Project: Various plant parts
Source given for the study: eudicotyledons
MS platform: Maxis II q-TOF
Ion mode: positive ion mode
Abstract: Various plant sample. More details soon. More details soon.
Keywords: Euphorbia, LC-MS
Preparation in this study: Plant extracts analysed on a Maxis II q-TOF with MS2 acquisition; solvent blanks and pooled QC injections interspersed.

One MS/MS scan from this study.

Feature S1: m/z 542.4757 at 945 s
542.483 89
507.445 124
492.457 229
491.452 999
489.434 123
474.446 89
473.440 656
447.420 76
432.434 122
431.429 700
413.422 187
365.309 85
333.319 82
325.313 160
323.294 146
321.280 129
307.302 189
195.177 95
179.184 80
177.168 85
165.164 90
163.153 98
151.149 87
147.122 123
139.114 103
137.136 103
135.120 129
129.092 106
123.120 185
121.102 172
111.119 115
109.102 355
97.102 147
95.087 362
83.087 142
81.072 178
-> By mass alone: 109.102 C8H13+, 97.102 C7H13+, 95.087 C7H11+.
